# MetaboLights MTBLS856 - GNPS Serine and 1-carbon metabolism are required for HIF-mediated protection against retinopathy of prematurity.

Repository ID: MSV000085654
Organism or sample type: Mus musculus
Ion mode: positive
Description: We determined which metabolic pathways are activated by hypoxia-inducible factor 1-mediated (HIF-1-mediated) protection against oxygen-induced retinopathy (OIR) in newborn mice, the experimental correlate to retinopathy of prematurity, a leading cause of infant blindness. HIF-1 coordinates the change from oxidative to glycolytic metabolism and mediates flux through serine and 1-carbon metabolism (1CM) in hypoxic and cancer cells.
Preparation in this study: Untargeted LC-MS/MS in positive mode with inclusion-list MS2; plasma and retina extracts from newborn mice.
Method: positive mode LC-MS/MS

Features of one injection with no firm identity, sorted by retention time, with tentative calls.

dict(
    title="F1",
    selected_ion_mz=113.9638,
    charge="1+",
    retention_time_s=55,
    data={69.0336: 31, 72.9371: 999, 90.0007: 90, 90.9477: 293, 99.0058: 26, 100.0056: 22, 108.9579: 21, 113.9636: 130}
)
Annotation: Reads as iron adduct ion (FeC2H4NO+). (p = 0.97)

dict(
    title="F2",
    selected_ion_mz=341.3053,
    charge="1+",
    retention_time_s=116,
    data={57.0337: (281, "C3H5O+"), 57.0701: (999, "C4H9+"), 67.0543: (153, "C5H7+"), 69.0699: (185, "C5H9+"), 71.0855: (739, "C5H11+"), 81.0699: (207, "C6H9+"), 83.0855: (158, "C6H11+"), 85.1011: (411, "C6H13+"), 95.0855: (306, "C7H11+"), 109.1011: (131, "C8H13+")}
)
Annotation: Probably MG 18:0, C21H42O4, as [M+H-H2O]+. (p = 0.81)

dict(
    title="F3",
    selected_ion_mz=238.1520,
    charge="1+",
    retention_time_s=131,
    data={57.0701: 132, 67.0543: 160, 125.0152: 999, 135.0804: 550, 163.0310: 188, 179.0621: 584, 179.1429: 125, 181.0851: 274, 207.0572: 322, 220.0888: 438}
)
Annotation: Tentative composition C14H21O3+. The selected precursor is its M+1 isotope peak.

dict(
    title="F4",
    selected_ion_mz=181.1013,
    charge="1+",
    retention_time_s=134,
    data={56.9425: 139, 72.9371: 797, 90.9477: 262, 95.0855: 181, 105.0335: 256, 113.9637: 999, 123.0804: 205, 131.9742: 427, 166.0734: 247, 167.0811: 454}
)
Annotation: Composition C14H13+; not identified further. This scan alone may not settle the call. Much of the strong signal is not assigned to this ion.

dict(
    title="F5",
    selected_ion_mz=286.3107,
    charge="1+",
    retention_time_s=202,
    data={57.0701: (34, "C4H9+"), 58.0653: (25, "C3H8N+"), 71.0856: (28, "C5H11+"), 72.0808: (116, "C4H10N+"), 85.1009: (17, "C6H13+"), 90.0913: (187, "C4H12NO+"), 112.0505: 124, 154.0610: 57, 242.2837: (10, "C16H36N+ (loss of C2H4O)"), 286.3102: (999, "C18H40NO+ (precursor)")}
)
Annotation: C18H40NO+; most likely C18H40NO as [M]+. No structure assigned. Class: Organonitrogen compounds. (p = 0.80).
Ranked candidates for C18H40NO [M]+: 2-hydroxyethyl-dimethyl-tetradecylazanium, CCCCCCCCCCCCCC[N+](C)(C)CCO (0.48); not listed (0.52)

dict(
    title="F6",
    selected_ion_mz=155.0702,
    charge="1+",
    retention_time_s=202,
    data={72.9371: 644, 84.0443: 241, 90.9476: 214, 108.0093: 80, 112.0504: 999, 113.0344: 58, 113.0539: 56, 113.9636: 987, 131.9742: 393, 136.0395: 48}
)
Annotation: Composition C8H11O3+; not identified further. Much of the strong signal is not assigned to this ion.

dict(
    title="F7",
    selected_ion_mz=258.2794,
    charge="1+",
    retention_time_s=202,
    data={57.0701: (45, "C4H9+"), 58.0653: (127, "C3H8N+"), 62.0602: (31, "C2H8NO+"), 71.0856: (33, "C5H11+"), 72.0808: (93, "C4H10N+"), 85.1012: (23, "C6H13+"), 90.0913: (174, "C4H12NO+"), 127.0503: 19, 240.2688: (19, "C16H34N+ (loss of H2O)"), 258.2789: (999, "C16H36NO+ (precursor)")}
)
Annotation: Tentatively dodecyl-(2-hydroxyethyl)-dimethylazanium, CCCCCCCCCCCC[N+](C)(C)CCO or a related isomer (C16H36NO, [M]+). Class: Organonitrogen compounds. (p = 0.65).
Ranked candidates for C16H36NO [M]+: dodecyl-(2-hydroxyethyl)-dimethylazanium, CCCCCCCCCCCC[N+](C)(C)CCO (0.65); not listed (0.35)

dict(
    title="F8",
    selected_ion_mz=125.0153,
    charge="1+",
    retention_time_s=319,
    data={69.0448: 36, 83.0603: 9, 84.0445: 12, 89.0385: (115, "C7H5+ (loss of HCl)"), 90.0469: 10, 98.9997: (30, "C5H4Cl+ (loss of C2H2)"), 125.0153: (999, "C7H6Cl+ (precursor)")}
)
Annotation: Tentative composition C7H6Cl+. Possibly formed in the source. (p = 0.57)

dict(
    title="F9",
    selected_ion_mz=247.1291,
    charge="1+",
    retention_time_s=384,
    data={55.0544: 28, 72.0808: (999, "C4H10N+ valine immonium"), 84.0443: (572, "C4H6NO+"), 102.0550: 24, 118.0861: (306, "C5H12NO2+ from *NC(C(=O)O)C(C)C"), 124.0869: 181, 130.0499: (145, "C5H8NO3+ from *C(=O)CCC(N)C(=O)O"), 156.1020: (72, "C8H14NO2+ (loss of C2H5NO3)"), 184.0968: (265, "C9H14NO3+ (loss of CH5NO2)"), 230.1024: (61, "C10H16NO5+ (loss of NH3)")}
)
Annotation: [M+H]+ of C10H18N2O5, probably gamma-glutamylvaline, CC(C)C(NC(=O)CCC(N)C(=O)O)C(=O)O. Class: Carboxylic acids and derivatives. (p = 0.71).
Ranked candidates for C10H18N2O5 [M+H]+: gamma-glutamylvaline, CC(C)C(NC(=O)CCC(N)C(=O)O)C(=O)O (0.71); 2-amino-5-[[(1S)-1-carboxybutyl]amino]-5-oxopentanoic acid, CCCC(NC(=O)CCC(N)C(=O)O)C(=O)O (0.04); not listed (0.25)

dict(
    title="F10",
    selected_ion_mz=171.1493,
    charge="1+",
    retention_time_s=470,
    data={55.0545: (84, "C4H7+"), 72.0444: (908, "C3H6NO+ (loss of C6H13N)"), 83.0855: (249, "C6H11+ (loss of C3H8N2O)"), 89.0708: (999, "C3H9N2O+ (loss of C6H10)"), 92.0492: 31, 93.0569: 23, 119.0177: 25, 128.0228: 80, 147.9449: 30, 171.1491: (638, "C9H19N2O+ (precursor)")}
)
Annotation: C9H19N2O+; most likely C9H18N2O as [M+H]+. No structure assigned. (p = 0.89).
Ranked candidates for C9H18N2O [M+H]+: 3-Cyclohexyl-1,1-dimethylurea, CN(C)C(=O)NC1CCCCC1 (0.28); not listed (0.72)

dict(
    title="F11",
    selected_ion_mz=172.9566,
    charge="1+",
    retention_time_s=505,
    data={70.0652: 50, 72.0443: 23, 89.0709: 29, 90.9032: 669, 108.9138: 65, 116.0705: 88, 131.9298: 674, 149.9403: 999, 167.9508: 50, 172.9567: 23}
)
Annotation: Likely inorganic or metal-containing ion. (p = 0.80)

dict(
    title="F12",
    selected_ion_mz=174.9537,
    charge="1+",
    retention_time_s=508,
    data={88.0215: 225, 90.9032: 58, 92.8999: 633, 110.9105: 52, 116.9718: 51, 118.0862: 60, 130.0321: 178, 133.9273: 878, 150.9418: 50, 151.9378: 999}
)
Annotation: Likely inorganic or metal-containing ion. (p = 0.80)

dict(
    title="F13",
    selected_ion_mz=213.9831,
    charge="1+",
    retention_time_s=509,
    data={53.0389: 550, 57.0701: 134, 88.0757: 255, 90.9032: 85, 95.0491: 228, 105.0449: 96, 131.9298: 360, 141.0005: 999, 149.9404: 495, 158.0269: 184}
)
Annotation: No confident formula. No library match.

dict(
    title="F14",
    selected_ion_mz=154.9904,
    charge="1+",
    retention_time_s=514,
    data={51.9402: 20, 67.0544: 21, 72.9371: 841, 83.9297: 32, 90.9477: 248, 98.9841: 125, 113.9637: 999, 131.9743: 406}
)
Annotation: Likely inorganic or metal-containing ion. (p = 0.80)

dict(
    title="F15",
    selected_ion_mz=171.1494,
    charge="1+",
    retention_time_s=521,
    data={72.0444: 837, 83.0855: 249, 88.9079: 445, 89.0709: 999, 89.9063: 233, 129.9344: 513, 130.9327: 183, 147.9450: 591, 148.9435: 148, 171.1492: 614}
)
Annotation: Composition C9H19N2O+; not identified further. This scan alone may not settle the call.
